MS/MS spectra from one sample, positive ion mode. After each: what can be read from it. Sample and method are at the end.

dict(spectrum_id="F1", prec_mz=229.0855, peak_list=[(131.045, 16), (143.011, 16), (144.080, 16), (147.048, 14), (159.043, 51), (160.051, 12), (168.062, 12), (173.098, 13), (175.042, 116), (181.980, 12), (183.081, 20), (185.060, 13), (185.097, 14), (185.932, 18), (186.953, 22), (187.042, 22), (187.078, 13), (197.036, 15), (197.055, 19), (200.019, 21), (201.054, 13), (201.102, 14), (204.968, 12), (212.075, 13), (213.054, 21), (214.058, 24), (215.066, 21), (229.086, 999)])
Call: Ion formula C14H13O3+; adduct and structure open. A better scan would help confirm this. tR 244 s.

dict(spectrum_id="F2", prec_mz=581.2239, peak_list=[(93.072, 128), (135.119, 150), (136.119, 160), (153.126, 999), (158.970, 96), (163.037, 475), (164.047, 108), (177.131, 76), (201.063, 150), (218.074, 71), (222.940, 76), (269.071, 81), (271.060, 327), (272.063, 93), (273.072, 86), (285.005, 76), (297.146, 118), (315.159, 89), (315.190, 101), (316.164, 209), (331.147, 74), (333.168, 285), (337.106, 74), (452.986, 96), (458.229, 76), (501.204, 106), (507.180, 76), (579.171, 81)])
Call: Ion formula C28H37O13+; adduct and structure open. A better scan would help confirm this. tR 247 s.

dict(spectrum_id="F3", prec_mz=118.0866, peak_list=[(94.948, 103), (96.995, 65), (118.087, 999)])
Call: Ion formula probably C5H12NO2+. tR 250 s.

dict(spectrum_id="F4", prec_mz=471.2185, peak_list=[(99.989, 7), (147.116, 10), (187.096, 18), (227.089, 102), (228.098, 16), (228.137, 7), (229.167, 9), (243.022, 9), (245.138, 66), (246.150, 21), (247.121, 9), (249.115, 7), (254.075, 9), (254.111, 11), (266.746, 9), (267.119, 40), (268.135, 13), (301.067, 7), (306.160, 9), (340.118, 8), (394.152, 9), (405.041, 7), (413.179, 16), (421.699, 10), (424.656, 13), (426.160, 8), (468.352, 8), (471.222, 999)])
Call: Ion formula probably C21H36NaO10+. A better scan would help confirm this. tR 252 s.

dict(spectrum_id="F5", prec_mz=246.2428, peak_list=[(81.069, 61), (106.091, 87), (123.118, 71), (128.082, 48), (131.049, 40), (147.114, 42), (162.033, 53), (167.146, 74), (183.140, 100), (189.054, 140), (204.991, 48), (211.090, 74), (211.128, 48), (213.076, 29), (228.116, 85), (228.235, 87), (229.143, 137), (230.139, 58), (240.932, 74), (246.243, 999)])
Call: Ion formula probably C14H32NO2+. A better scan would help confirm this. tR 255 s.

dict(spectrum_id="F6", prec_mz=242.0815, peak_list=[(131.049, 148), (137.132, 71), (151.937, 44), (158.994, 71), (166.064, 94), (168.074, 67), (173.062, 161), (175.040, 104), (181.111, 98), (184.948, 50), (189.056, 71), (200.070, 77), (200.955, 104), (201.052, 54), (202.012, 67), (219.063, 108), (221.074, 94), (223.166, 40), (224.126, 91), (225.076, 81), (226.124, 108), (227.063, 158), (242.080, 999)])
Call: Ion formula probably C14H12NO3+. A better scan would help confirm this. tR 256 s.

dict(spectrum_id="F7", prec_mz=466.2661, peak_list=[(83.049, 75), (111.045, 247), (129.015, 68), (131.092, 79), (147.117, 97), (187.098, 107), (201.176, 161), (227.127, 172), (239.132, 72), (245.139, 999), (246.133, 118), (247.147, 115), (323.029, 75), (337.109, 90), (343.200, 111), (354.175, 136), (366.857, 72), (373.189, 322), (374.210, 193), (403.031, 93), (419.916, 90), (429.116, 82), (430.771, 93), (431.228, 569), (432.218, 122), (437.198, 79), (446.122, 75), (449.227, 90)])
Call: Likely formula C21H36O10 ([M+NH4]+, ion C21H40NO10+). This ion alone may not settle the call. Confidence 0.73. tR 257 s.
Fragment ions: m/z 83.049 C5H7O+; m/z 111.045 C6H7O2+; m/z 147.117 C11H15+; m/z 227.127 C12H19O4+; m/z 245.139 C12H21O5+; m/z 246.133 C11H20NO5+; m/z 343.200 C17H29NO6+•; m/z 354.175 C14H28NO9+ (loss of C7H12O); m/z 431.228 C21H35O9+ (loss of H2O + NH3)

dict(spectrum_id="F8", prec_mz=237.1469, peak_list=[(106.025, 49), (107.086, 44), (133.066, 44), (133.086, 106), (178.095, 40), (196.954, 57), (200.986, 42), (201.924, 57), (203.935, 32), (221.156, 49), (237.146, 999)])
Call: Ion formula C12H22NaO3+; adduct and structure open. This ion alone may not settle the call. tR 261 s.

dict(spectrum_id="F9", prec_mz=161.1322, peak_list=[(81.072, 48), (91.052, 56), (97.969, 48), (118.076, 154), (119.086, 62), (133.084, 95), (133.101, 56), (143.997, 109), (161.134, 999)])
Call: Ion formula C12H17+; adduct and structure open. A better scan would help confirm this. tR 262 s.

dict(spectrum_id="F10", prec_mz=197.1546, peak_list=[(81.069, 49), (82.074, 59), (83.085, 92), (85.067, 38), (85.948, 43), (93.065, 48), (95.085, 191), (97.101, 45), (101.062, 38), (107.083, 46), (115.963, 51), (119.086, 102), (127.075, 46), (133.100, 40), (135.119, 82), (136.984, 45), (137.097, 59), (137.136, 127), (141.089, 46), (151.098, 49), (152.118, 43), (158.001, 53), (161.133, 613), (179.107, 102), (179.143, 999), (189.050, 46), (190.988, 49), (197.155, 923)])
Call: Likely formula C12H20O2 ([M+H]+, ion C12H21O2+). A better scan would help confirm this. Confidence 0.84. tR 262 s.
Fragment ions: m/z 83.085 C6H11+ (loss of C6H10O2); m/z 95.085 C7H11+ (loss of C5H10O2); m/z 97.101 C7H13+ (loss of C5H8O2); m/z 119.086 C9H11+ (loss of C3H10O2); m/z 137.097 C9H13O+ (loss of C3H8O); m/z 161.133 C12H17+ (loss of 2 H2O); m/z 179.143 C12H19O+ (loss of H2O); m/z 197.155 C12H21O2+ (precursor)

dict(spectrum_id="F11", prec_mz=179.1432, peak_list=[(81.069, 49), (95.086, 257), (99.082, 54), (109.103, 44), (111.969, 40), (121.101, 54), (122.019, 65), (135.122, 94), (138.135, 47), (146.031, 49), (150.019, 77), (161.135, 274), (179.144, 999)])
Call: Likely formula C12H18O ([M+H]+, ion C12H19O+). tR 262 s.

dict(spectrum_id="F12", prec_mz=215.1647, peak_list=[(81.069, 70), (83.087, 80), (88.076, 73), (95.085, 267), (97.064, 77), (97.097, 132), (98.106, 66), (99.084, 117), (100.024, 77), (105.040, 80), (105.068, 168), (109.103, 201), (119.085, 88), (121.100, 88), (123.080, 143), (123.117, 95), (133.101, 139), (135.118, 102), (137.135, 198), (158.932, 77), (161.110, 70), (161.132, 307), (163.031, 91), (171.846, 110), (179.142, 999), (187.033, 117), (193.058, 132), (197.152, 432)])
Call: Ion formula C12H23O3+; adduct and structure open. A better scan would help confirm this. tR 262 s.

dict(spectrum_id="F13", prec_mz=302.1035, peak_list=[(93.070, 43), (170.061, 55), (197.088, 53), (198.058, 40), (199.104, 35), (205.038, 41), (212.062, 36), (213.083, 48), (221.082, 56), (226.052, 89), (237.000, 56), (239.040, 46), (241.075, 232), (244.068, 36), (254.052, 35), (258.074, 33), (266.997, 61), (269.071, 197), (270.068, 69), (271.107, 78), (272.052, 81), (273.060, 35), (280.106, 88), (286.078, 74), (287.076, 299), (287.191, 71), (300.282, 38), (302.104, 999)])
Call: Ion formula probably C16H16NO5+. tR 263 s.

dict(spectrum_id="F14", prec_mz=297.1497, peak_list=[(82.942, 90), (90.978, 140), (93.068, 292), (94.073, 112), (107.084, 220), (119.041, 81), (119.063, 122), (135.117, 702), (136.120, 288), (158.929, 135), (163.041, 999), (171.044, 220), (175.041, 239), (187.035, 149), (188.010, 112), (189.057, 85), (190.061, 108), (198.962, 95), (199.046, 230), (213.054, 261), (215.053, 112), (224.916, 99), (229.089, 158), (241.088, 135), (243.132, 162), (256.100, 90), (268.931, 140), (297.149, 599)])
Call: Likely formula C19H20O3 ([M+H]+, ion C19H21O3+). Much of the strong signal is not assigned to this ion. tR 265 s.

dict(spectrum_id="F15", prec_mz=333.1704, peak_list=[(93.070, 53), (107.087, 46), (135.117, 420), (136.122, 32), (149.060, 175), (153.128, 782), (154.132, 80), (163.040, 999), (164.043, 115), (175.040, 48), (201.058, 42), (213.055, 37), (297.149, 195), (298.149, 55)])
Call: [M+H]+ of C19H24O5; best candidate, uncertain: Marmin, CC(=CCOc1ccc2ccc(=O)oc2c1)CCC(O)C(C)(C)O. Confidence 0.64. tR 266 s.
Structure candidates for C19H24O5 [M+H]+, most likely first: 0.64 Marmin, CC(=CCOc1ccc2ccc(=O)oc2c1)CCC(O)C(C)(C)O; 0.36 not listed
Fragment ions: m/z 93.070 C7H9+; m/z 107.087 C8H11+; m/z 135.117 C10H15+ (loss of C9H10O5); m/z 149.060 C9H9O2+ (loss of C10H16O3); m/z 153.128 C10H17O+ (loss of C9H8O4); m/z 163.040 C9H7O3+ (loss of C10H18O2); m/z 175.040 C10H7O3+ (loss of C9H18O2); m/z 297.149 C19H21O3+ (loss of 2 H2O)

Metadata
Organism or sample type: Citrus sinensis
MS platform: maXis 4G
Preparation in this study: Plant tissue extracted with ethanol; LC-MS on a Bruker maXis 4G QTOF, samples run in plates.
This injection: material: Leaf; health: Survivor; strain: Ruby Red; genotype: rootstock: 897 (Cleo x Flying Dragon Trifoliate); hlb disease rating: 2
Study: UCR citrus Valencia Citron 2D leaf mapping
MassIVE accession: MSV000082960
